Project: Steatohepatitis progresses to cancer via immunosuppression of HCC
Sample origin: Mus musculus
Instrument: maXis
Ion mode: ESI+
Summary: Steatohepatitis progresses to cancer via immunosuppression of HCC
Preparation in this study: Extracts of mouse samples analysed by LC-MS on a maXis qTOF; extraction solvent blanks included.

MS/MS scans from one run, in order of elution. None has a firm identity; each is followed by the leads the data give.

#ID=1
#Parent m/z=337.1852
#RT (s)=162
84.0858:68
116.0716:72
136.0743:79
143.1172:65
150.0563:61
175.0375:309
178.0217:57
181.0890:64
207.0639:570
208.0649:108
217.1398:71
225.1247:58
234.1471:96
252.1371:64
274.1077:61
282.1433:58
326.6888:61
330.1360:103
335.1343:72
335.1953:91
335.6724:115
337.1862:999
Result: Tentatively Sinapoylagmatine, COc1cc(C=CC(=O)NCCCCN=C(N)N)cc(OC)c1O (C16H24N4O4, [M+H]+). Likely class: Cinnamic acids and derivatives. This scan alone may not settle the call. Estimated probability 0.61.
Annotated peaks: m/z 136.0743 C8H10NO+; m/z 143.1172 C7H15N2O+; m/z 175.0375 C10H7O3+; m/z 207.0639 C11H11O4+; m/z 234.1471 C14H20NO2+; m/z 282.1433 C13H20N3O4+; m/z 337.1862 precursor
Candidates for C16H24N4O4 [M+H]+, with the chance of each: 61% Sinapoylagmatine, COc1cc(C=CC(=O)NCCCCN=C(N)N)cc(OC)c1O; 39% not listed

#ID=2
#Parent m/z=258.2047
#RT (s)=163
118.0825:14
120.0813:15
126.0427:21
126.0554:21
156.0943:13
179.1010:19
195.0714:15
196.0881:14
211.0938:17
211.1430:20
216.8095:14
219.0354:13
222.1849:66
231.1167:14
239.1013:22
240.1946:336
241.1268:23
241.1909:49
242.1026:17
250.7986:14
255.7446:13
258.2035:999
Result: Ion C14H28NO3+, likely [M+H]+ of C14H27NO3; structure open. Estimated probability 0.83.
Annotated peaks: m/z 120.0813 C8H10N+; m/z 126.0554 C6H8NO2+; m/z 222.1849 C14H24NO+; m/z 240.1946 C14H26NO2+; m/z 258.2035 precursor

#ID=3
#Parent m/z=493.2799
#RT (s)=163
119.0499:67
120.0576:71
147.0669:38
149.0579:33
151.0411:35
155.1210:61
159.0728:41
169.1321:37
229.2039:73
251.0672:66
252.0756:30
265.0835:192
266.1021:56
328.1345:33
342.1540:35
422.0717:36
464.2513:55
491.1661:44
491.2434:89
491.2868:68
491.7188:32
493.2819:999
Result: Not annotated.

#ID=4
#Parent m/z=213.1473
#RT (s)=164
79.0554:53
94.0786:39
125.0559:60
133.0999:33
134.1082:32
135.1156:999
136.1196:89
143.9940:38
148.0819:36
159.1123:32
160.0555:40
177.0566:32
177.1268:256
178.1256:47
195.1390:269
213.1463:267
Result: Ion C12H21O3+, likely [M+H]+ of C12H20O3; structure open. This scan alone may not settle the call. Estimated probability 0.92.
Annotated peaks: m/z 135.1156 C10H15+; m/z 177.1268 C12H17O+; m/z 213.1463 precursor
Candidates for C12H20O3 [M+H]+, with the chance of each: 24% cucurbic acid, CCC=CCC1C(O)CCC1CC(=O)O; 76% not listed

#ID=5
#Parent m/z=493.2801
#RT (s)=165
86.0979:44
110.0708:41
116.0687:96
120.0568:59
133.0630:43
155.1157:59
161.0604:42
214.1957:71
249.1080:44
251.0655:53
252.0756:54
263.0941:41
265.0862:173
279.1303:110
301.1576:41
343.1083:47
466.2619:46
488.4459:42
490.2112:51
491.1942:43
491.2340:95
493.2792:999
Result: Low-mass fragments fit 116.0687 C5H10NO2+.

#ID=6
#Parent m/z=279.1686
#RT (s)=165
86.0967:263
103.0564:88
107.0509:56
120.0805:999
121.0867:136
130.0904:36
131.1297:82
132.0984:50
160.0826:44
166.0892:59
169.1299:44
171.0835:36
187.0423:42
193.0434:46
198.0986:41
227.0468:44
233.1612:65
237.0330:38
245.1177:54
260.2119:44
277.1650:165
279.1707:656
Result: Ion C15H23N2O3+, likely [M+H]+ of C15H22N2O3; structure open. Likely class: Carboxylic acids and derivatives. This scan alone may not settle the call. Estimated probability 0.84.
Annotated peaks: m/z 86.0967 C5H12N+; m/z 120.0805 C8H10N+; m/z 279.1707 precursor

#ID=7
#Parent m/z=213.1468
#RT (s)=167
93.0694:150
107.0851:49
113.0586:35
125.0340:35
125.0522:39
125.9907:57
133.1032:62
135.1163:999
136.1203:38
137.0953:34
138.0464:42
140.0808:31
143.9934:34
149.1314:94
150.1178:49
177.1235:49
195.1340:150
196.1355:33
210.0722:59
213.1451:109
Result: Ion C12H21O3+, likely [M+H]+ of C12H20O3; structure open. This scan alone may not settle the call. Estimated probability 0.92.
Annotated peaks: m/z 93.0694 C7H9+; m/z 107.0851 C8H11+; m/z 135.1163 C10H15+; m/z 149.1314 C11H17+; m/z 213.1451 precursor
Candidates for C12H20O3 [M+H]+, with the chance of each: 24% cucurbic acid, CCC=CCC1C(O)CCC1CC(=O)O; 76% not listed

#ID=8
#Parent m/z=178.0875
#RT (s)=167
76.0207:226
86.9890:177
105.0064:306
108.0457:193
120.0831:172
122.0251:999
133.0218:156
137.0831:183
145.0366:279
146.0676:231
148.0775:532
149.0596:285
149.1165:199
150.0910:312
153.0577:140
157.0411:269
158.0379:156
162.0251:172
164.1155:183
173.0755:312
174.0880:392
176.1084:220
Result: Losses from the precursor: CH2O to 148.0775, C4H8 to 122.0251.

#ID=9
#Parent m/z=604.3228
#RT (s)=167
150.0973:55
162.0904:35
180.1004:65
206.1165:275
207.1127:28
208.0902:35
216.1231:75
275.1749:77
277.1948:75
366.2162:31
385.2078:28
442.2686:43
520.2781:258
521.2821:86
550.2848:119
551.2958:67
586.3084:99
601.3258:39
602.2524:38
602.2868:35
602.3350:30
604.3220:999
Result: Losses from the precursor: H2O to 586.3084, C6H10O5 to 442.2686.

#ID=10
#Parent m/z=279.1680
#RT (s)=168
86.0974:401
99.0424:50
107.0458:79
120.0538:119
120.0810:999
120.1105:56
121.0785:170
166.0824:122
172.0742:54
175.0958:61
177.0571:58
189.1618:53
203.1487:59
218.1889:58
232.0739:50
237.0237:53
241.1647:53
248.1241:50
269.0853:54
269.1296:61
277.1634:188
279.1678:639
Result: Ion C15H23N2O3+, likely [M+H]+ of C15H22N2O3; structure open. Likely class: Carboxylic acids and derivatives. Estimated probability 0.83.
Annotated peaks: m/z 86.0974 C5H12N+; m/z 99.0424 C5H7O2+; m/z 107.0458 C2H7N2O3+; m/z 120.0810 C8H10N+; m/z 189.1618 C14H21+; m/z 279.1678 precursor

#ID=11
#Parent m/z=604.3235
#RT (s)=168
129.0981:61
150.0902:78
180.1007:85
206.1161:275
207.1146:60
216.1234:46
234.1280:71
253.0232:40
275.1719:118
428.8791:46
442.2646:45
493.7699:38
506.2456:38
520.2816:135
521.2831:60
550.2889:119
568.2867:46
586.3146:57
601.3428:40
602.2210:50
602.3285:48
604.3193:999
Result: Losses from the precursor: H2O to 586.3146, 3 H2O to 550.2889. Ranked ion formulas (unconfirmed): C36H46NO7+ 0.52; C29H51NO10P+ 0.39. The first would be C36H45NO7 as [M+H]+. Under C36H46NO7+: peaks explained: 586.3146 C36H44NO6+, 520.2816 C35H38NO3+, 234.1280 C17H16N+, 216.1234 C10H18NO4+, 207.1146 C16H15+, 206.1161 C12H16NO2+, 180.1007 C10H14NO2+, 150.0902 C9H12NO+.

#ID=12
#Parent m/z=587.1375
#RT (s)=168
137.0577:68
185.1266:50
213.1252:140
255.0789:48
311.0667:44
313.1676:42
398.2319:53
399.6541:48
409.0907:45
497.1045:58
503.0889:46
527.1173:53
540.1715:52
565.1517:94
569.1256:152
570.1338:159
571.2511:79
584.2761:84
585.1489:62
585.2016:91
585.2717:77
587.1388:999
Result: Losses from the precursor: H2O to 569.1256, C2H4O2 to 527.1173. Ranked ion formulas (unconfirmed): C29H23N4O10+ 0.14.

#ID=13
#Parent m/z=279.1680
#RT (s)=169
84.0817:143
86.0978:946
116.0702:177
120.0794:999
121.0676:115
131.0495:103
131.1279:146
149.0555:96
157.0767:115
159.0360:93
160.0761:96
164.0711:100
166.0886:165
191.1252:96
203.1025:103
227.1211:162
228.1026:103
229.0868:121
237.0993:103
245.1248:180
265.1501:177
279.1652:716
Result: Low-mass fragments fit 131.1279 C5H15N4+, 116.0702 C5H10NO2+, 84.0817 C5H10N+.

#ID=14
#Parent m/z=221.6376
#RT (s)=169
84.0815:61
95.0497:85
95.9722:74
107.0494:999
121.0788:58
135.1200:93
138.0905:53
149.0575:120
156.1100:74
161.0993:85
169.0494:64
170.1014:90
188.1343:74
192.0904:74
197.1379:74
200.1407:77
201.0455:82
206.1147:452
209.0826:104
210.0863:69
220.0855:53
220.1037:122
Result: Unknown.

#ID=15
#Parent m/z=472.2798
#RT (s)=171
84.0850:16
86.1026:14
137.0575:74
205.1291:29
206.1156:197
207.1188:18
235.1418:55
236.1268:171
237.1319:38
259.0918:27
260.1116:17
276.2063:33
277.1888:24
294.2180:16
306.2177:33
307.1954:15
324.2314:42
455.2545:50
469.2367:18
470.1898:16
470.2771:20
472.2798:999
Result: Losses from the precursor: NH3 to 455.2545. Ranked ion formulas (unconfirmed): C26H38N3O5+ 0.71; C23H42N3O5S+ 0.18. The first would be C26H37N3O5 as [M+H]+. Under C26H38N3O5+: assigned ions: 455.2545 C26H35N2O5+, 324.2314 C22H30NO+, 277.1888 C16H25N2O2+, 276.2063 C16H26N3O+, 236.1268 C13H18NO3+, 235.1418 C13H19N2O2+, 206.1156 C12H16NO2+.
